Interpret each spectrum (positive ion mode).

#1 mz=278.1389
74.061 | 6% C3H8NO+
84.045 | 5% C4H6NO+
111.044 | 3% C6H7O2+
116.071 | 6% C5H10NO2+
128.071 | 3% C6H10NO2+
136.076 | 4% C8H10NO+
144.066 | 5% C6H10NO3+
149.023 | 7% C8H5O3+
163.087 | 3%
176.092 | 10% C7H14NO4+
231.113 | 10%
232.116 | 3%
233.128 | 4%
259.107 | 9%
260.130 | 5% C15H18NO3+ (H2O lost)
261.087 | 3%
261.124 | 9%
278.140 | 100% C15H20NO4+ (precursor)
Identity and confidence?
Tentative composition C15H20NO4+. Confidence 0.73. tR 2.6 min.

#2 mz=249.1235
75.045 | 7% C3H7O2+
98.097 | 3% C6H12N+
116.108 | 4%
176.107 | 5% C11H14NO+ (C2H3NO2 lost)
186.112 | 3%
190.086 | 3% C11H12NO2+ (C2H5NO lost)
190.123 | 3% C12H16NO+ (CHNO2 lost)
203.119 | 3% C12H15N2O+ (CH2O2 lost)
204.101 | 3%
204.139 | 2%
205.133 | 2%
206.118 | 4% C12H16NO2+ (HNCO lost)
231.078 | 3%
231.115 | 6% C13H15N2O2+ (H2O lost)
231.150 | 11%
232.097 | 9% C13H14NO3+ (NH3 lost)
232.133 | 6%
249.124 | 100% C13H17N2O3+ (precursor)
What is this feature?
Tentative composition C13H17N2O3+. Confidence 0.81. tR 2.8 min.

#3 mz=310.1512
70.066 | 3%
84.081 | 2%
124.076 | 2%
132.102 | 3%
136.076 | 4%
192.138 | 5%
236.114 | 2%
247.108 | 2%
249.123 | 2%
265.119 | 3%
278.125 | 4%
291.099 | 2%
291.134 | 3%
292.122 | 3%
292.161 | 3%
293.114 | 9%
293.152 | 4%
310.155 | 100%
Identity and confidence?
Neutral losses: CH4O to 278.125. Fragments with one fitting formula: 136.076 C8H10NO+, 132.102 C6H14NO2+, 84.081 C5H10N+, 70.066 C4H8N+. Possible markers: 136.076 (tyrosine immonium), 84.081 (lysine or pipecolate immonium), 70.066 (proline immonium). No confident formula. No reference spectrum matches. tR 2.8 min.

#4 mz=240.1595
83.050 | 2% C5H7O+
84.081 | 4% C5H10N+
89.060 | 11%
120.081 | 9% C8H10N+
123.081 | 3%
128.071 | 2% C6H10NO2+
133.086 | 5%
178.086 | 2% C10H12NO2+ (C3H10O lost)
180.102 | 2% C10H14NO2+ (C3H8O lost)
180.138 | 2%
194.118 | 2% C11H16NO2+ (C2H6O lost)
195.123 | 13%
221.129 | 3%
222.078 | 3%
222.113 | 5%
222.149 | 5% C13H20NO2+ (H2O lost)
223.110 | 2%
240.159 | 100% C13H22NO3+ (precursor)
Which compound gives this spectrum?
Ion C13H22NO3+, likely [M+H]+ of C13H21NO3; structure open. Confidence 0.84. tR 2.7 min.

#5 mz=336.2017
58.066 | 12% C3H8N+
70.066 | 4% C4H8N+
83.050 | 4% C5H7O+
84.045 | 5% C4H6NO+
85.029 | 4% C4H5O2+
99.045 | 9% C5H7O2+
126.055 | 5% C6H8NO2+
138.055 | 5% C7H8NO2+
144.102 | 11% C7H14NO2+
155.034 | 4% C7H7O4+
160.097 | 5% C7H14NO3+
162.112 | 100% C7H16NO3+
163.117 | 5%
180.101 | 6%
304.175 | 33% C14H26NO6+ (CH4O lost)
319.093 | 4%
319.130 | 11%
336.202 | 29% C15H30NO7+ (precursor)
Best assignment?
Ion C15H30NO7+, likely [M+H]+ of C15H29NO7; structure open. Confidence 0.74. tR 2.5 min.

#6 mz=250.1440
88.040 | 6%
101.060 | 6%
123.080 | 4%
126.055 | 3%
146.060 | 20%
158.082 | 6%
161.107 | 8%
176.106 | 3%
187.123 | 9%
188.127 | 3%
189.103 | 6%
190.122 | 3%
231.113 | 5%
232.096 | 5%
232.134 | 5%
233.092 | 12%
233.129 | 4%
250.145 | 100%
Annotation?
Ion formula C14H20NO3+; adduct and structure open. tR 2.6 min.

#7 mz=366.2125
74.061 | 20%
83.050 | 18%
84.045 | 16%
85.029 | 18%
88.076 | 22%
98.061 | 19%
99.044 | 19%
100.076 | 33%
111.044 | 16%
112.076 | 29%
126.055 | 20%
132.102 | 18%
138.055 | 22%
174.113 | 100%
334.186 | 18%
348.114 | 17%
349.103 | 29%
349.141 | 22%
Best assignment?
Neutral losses: CH4O to 334.186. Formula candidates: C16H32NO8+, score 0.73. Under C16H32NO8+: peaks explained: 334.186 C15H28NO7+, 174.113 C8H16NO3+, 111.044 C6H7O2+, 99.044 C5H7O2+, 85.029 C4H5O2+, 83.050 C5H7O+. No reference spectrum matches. tR 2.6 min.

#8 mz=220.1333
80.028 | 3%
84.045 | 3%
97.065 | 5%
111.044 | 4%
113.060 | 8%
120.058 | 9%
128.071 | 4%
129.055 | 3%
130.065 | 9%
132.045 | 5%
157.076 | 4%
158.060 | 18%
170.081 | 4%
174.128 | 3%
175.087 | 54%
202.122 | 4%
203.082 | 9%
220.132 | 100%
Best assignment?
Fragments with one fitting formula: 174.128 C12H16N+, 130.065 C9H8N+, 113.060 C6H9O2+, 111.044 C6H7O2+, 97.065 C6H9O+, 84.045 C4H6NO+. Possible markers: 130.065 (indole methylene). No confident formula. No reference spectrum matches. tR 2.6 min.

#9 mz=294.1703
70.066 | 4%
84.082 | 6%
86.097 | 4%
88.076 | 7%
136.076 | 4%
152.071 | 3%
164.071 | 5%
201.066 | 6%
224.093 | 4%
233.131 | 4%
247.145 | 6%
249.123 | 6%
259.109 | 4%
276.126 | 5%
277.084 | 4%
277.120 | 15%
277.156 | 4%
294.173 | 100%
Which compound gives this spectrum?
Fragments with one fitting formula: 152.071 C8H10NO2+, 136.076 C8H10NO+, 88.076 C4H10NO+, 86.097 C5H12N+, 84.082 C5H10N+, 70.066 C4H8N+. Possible markers: 136.076 (tyrosine immonium), 86.097 (leucine or isoleucine immonium), 84.082 (lysine or pipecolate immonium). No confident formula. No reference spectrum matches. tR 2.7 min.

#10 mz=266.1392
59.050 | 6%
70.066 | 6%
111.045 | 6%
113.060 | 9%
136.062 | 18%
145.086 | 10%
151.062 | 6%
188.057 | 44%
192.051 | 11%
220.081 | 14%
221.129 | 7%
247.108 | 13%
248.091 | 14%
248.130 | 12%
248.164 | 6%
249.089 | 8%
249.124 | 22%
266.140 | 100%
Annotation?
Ion formula C14H20NO4+; adduct and structure open. A better scan would help confirm this. tR 2.7 min.

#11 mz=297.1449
70.066 | 8% C4H8N+
100.076 | 9% C5H10NO+
124.076 | 5% C7H10NO+
136.076 | 5% C8H10NO+
141.103 | 7% C7H13N2O+
165.055 | 8% C9H9O3+
190.086 | 4% C11H12NO2+
198.160 | 4%
234.112 | 5%
236.090 | 6%
251.102 | 6% C12H15N2O4+ (C2H6O lost)
253.118 | 5% C12H17N2O4+ (C2H4O lost)
261.124 | 6% C14H17N2O3+ (2 H2O lost)
265.082 | 6%
279.098 | 16%
279.135 | 17% C14H19N2O4+ (H2O lost)
280.119 | 6% C14H18NO5+ (NH3 lost)
297.146 | 100% C14H21N2O5+ (precursor)
What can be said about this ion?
Tentative composition C14H21N2O5+. Confidence 0.89. tR 2.6 min.

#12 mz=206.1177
71.050 | 2% C4H7O+
100.076 | 1% C5H10NO+
105.070 | 1% C8H9+
120.081 | 1% C8H10N+ (C4H6O2 lost)
137.046 | 6%
145.088 | 2% C10H11N+•
146.096 | 1% C10H12N+ (C2H4O2 lost)
147.081 | 1% C10H11O+ (C2H5NO lost)
149.096 | 4% C10H13O+ (C2H3NO lost)
160.112 | 3% C11H14N+ (CH2O2 lost)
162.091 | 2% C10H12NO+ (C2H4O lost)
163.087 | 6%
178.123 | 2% C11H16NO+ (CO lost)
188.070 | 1%
188.106 | 2%
188.142 | 1%
189.103 | 3%
206.117 | 100% C12H16NO2+ (precursor)
Identity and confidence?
Ion formula C12H16NO2+; adduct and structure open. Confidence 0.99. tR 2.8 min.

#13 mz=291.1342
60.045 | 4% C2H6NO+
74.061 | 4% C3H8NO+
84.045 | 6% C4H6NO+
86.097 | 5% C5H12N+
98.061 | 4% C5H8NO+
102.055 | 6% C4H8NO2+
110.060 | 5% C6H8NO+
111.045 | 4% C6H7O2+
126.055 | 6% C6H8NO2+
138.055 | 8% C7H8NO2+
173.129 | 4%
205.097 | 4% C11H13N2O2+ (C4H6O2 lost)
245.131 | 4%
247.108 | 4% C13H15N2O3+ (C2H4O lost)
247.144 | 4% C14H19N2O2+ (CO2 lost)
273.125 | 15% C15H17N2O3+ (H2O lost)
274.146 | 8%
291.136 | 100% C15H19N2O4+ (precursor)
What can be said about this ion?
Tentative composition C15H19N2O4+. Confidence 0.86. tR 2.7 min.

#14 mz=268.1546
55.019 | 2% C3H3O+
58.066 | 2% C3H8N+
70.066 | 2% C4H8N+
87.045 | 3% C4H7O2+
93.011 | 2%
98.061 | 2% C5H8NO+
136.076 | 2% C8H10NO+
194.118 | 2% C11H16NO2+ (C3H6O2 lost)
208.097 | 2% C11H14NO3+ (C3H8O lost)
208.132 | 3%
222.112 | 2%
223.107 | 2%
249.124 | 2%
250.106 | 8%
250.142 | 3%
251.103 | 3%
251.140 | 2%
268.155 | 100% C14H22NO4+ (precursor)
Annotation?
Tentative composition C14H22NO4+. A better scan would help confirm this. Confidence 0.74. tR 2.6 min.

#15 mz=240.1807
70.066 | 8%
84.082 | 27%
87.045 | 10% C4H7O2+
89.060 | 65% C4H9O2+
103.040 | 8% C4H7O3+
107.071 | 7% C4H11O3+
110.061 | 10%
120.081 | 69%
123.081 | 23%
126.092 | 9%
133.086 | 39%
166.086 | 7%
181.098 | 7%
195.123 | 100% C8H19O5+ (C2H7N lost)
196.125 | 8%
222.110 | 12%
222.148 | 19%
223.108 | 12%
What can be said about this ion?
Tentative composition C10H26NO5+. Confidence 0.69. tR 2.6 min.

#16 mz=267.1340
59.050 | 4% C3H7O+
113.060 | 8% C6H9O2+
117.055 | 4% C5H9O3+
136.062 | 5% C4H10NO4+
136.076 | 16% C8H10NO+
145.086 | 8% C7H13O3+
188.057 | 8%
194.118 | 5% C11H16NO2+ (C2H3NO2 lost)
206.117 | 4%
221.128 | 9% C12H17N2O2+ (CH2O2 lost)
231.114 | 4% C13H15N2O2+ (2 H2O lost)
235.107 | 5%
248.165 | 4%
249.088 | 7%
249.124 | 26% C13H17N2O3+ (H2O lost)
250.106 | 11%
250.145 | 5%
267.135 | 100% C13H19N2O4+ (precursor)
What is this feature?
Ion C13H19N2O4+, likely [M+H]+ of C13H18N2O4; structure open. Confidence 0.80. tR 2.8 min.
Ranked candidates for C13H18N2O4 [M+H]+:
- COc1cc(OC)nc(C2CCCCC2C(=O)O)n1 20%
- Jenamidine C, CCC=C(CO)C1=CC(=O)N2CCCC(=O)C2(O)N1 8%
- jenamidine B, CC(=CC(C)O)C1=CC(=O)N2CCCC(=O)C2(O)N1 6%
- not listed 66%

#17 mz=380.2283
70.066 | 13%
72.082 | 11%
84.045 | 15%
84.081 | 10%
85.029 | 10% C4H5O2+
99.045 | 11% C5H7O2+
110.072 | 9%
111.045 | 10% C6H7O2+
112.076 | 21%
126.055 | 17%
126.092 | 15%
138.055 | 17%
156.102 | 15% C8H14NO2+
188.128 | 100% C9H18NO3+
317.113 | 10%
335.123 | 11%
362.133 | 19%
363.118 | 30%
Which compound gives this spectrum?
Tentative composition C17H34NO8+. This spectrum alone may not be enough to confirm it. Confidence 0.58. tR 2.7 min.

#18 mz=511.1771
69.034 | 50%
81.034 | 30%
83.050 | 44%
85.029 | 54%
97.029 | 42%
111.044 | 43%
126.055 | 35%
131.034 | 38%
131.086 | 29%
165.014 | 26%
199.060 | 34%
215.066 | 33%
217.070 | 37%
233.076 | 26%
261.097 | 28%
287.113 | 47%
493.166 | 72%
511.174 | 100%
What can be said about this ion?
Fragments with one fitting formula: 131.086 C10H11+, 126.055 C6H8NO2+, 111.044 C6H7O2+, 97.029 C5H5O2+, 85.029 C4H5O2+, 83.050 C5H7O+, 81.034 C5H5O+, 69.034 C4H5O+. No confident formula. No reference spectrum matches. tR 2.6 min.

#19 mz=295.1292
84.045 | 4% C4H6NO+
84.082 | 8% C5H10N+
120.081 | 7% C8H10N+
123.081 | 5%
124.076 | 5% C7H10NO+
126.055 | 4% C6H8NO2+
136.076 | 5% C8H10NO+
152.071 | 4% C8H10NO2+
164.071 | 5% C9H10NO2+
232.097 | 5% C13H14NO3+ (CH5NO2 lost)
233.129 | 4% C13H17N2O2+ (CH2O3 lost)
249.124 | 6% C13H17N2O3+ (CH2O2 lost)
250.108 | 4% C13H16NO4+ (CH3NO lost)
251.104 | 4% C12H15N2O4+ (C2H4O lost)
277.084 | 6%
277.119 | 25% C14H17N2O4+ (H2O lost)
278.103 | 7% C14H16NO5+ (NH3 lost)
295.130 | 100% C14H19N2O5+ (precursor)
What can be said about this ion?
Tentatively NC(=O)CCC(NC(Cc1ccccc1)C(=O)O)C(=O)O or a related isomer (C14H18N2O5, [M+H]+). Confidence 0.54. tR 2.6 min.
Ranked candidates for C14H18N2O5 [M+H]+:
- NC(=O)CCC(NC(Cc1ccccc1)C(=O)O)C(=O)O 50%
- Glutamylphenylalanine, NC(CCC(=O)NC(Cc1ccccc1)C(=O)O)C(=O)O 12%
- 4-amino-4-[(1-carboxy-2-phenylethyl)carbamoyl]butanoic acid, NC(CCC(=O)O)C(=O)NC(Cc1ccccc1)C(=O)O 7%
- not listed 31%

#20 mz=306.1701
74.061 | 4% C3H8NO+
84.045 | 3% C4H6NO+
87.045 | 3% C4H7O2+
88.076 | 3% C4H10NO+
98.061 | 3% C5H8NO+
111.045 | 2% C6H7O2+
116.071 | 3% C5H10NO2+
118.087 | 4% C5H12NO2+
126.055 | 5% C6H8NO2+
130.087 | 5% C6H12NO2+
244.133 | 2% C15H18NO2+ (C2H6O2 lost)
258.113 | 3% C15H16NO3+ (C2H8O lost)
261.123 | 3%
262.180 | 3% C16H24NO2+ (CO2 lost)
288.128 | 3%
289.118 | 12%
289.155 | 3%
306.171 | 100% C17H24NO4+ (precursor)
Best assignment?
Tentative composition C17H24NO4+. A better scan would help confirm this. Confidence 0.80. tR 2.8 min.
Ranked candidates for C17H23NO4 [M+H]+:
- OCCN(CCO)CC(O)COc1cccc2ccccc12 10%
- Lunacridine, COc1c(CC(O)C(C)C)c(=O)n(C)c2c(OC)cccc12 8%
- not listed 82%

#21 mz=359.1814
70.066 | 4% C4H8N+
72.082 | 8% C4H10N+
84.082 | 3% C5H10N+
86.061 | 6% C4H8NO+
86.097 | 9% C5H12N+
116.071 | 3% C5H10NO2+
129.102 | 3% C6H13N2O+
144.066 | 3% C6H10NO3+
176.091 | 3%
185.091 | 3%
185.165 | 3% C10H21N2O+
186.100 | 5%
227.139 | 17% C11H19N2O3+
271.129 | 19% C12H19N2O5+ (C4H8O2 lost)
289.140 | 6% C12H21N2O6+ (C4H6O lost)
300.168 | 9% C14H24N2O5+•
344.157 | 6%
359.183 | 100% C16H27N2O7+ (precursor)
Annotation?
Ion C16H27N2O7+, likely [M+H]+ of C16H26N2O7; structure open. Confidence 0.85. tR 2.7 min.

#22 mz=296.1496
88.040 | 25% C3H6NO2+
94.066 | 4% C6H8N+
111.044 | 5% C6H7O2+
124.076 | 3% C7H10NO+
178.086 | 5%
194.118 | 4% C11H16NO2+
236.130 | 10% C13H18NO3+ (C2H4O2 lost)
238.107 | 12%
251.103 | 3%
251.138 | 4%
254.139 | 3% C13H20NO4+ (C2H2O lost)
261.125 | 4%
277.120 | 4%
278.099 | 5%
278.140 | 5% C15H20NO4+ (H2O lost)
279.099 | 6%
279.134 | 9%
296.150 | 100% C15H22NO5+ (precursor)
What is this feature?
Tentative composition C15H22NO5+. Confidence 0.80. tR 2.9 min.

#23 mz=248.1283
69.071 | 6% C5H9+
72.045 | 3% C3H6NO+
75.045 | 5% C3H7O2+
86.097 | 5% C5H12N+
98.097 | 4% C6H12N+
115.076 | 6% C6H11O2+
116.107 | 6% C6H14NO+
132.065 | 3% C5H10NO3+
140.107 | 3% C8H14NO+
157.050 | 3%
174.076 | 4%
186.113 | 10%
203.119 | 4%
216.086 | 6%
230.117 | 4%
231.113 | 7%
231.149 | 6%
248.129 | 100% C14H18NO3+ (precursor)
Which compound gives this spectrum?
Ion formula C14H18NO3+; adduct and structure open. Confidence 0.98. tR 2.9 min.

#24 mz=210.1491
87.045 | 3% C4H7O2+
94.066 | 4% C6H8N+
103.040 | 3%
110.061 | 2% C6H8NO+
136.076 | 3% C8H10NO+ (C4H10O lost)
146.060 | 3%
149.096 | 2% C10H13O+ (C2H7NO lost)
150.055 | 2%
150.091 | 3% C9H12NO+ (C3H8O lost)
152.071 | 5% C8H10NO2+ (C4H10 lost)
174.055 | 2%
182.081 | 3%
192.066 | 4%
192.102 | 5%
192.138 | 3% C12H18NO+ (H2O lost)
193.098 | 2%
195.075 | 4%
210.149 | 100% C12H20NO2+ (precursor)
Annotation?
Ion C12H20NO2+, likely [M+H]+ of C12H19NO2; structure open. Confidence 0.85. tR 2.7 min.

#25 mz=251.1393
88.040 | 19% C3H6NO2+
101.060 | 9% C5H9O2+
123.081 | 9%
146.060 | 54% C9H8NO+
161.108 | 17% C10H13N2+ (C3H6O3 lost)
164.074 | 6%
178.086 | 5% C10H12NO2+ (C3H7NO lost)
189.103 | 16% C11H13N2O+ (C2H6O2 lost)
190.086 | 5%
206.081 | 5%
206.118 | 6% C12H16NO2+ (CH3NO lost)
207.112 | 10%
215.118 | 5% C13H15N2O+ (2 H2O lost)
219.113 | 9% C12H15N2O2+ (CH4O lost)
233.092 | 39%
233.128 | 15%
234.113 | 74% C13H16NO3+ (NH3 lost)
251.140 | 100% C13H19N2O3+ (precursor)
Which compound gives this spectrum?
Ion C13H19N2O3+, likely [M+H]+ of C13H18N2O3; structure open. Confidence 0.84. tR 2.7 min.

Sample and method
Source given for the study: environmental samples
Method: laboratory 12
Extract: PPL solid-phase extraction
Material: algae extract 15% in marine DOM
Study: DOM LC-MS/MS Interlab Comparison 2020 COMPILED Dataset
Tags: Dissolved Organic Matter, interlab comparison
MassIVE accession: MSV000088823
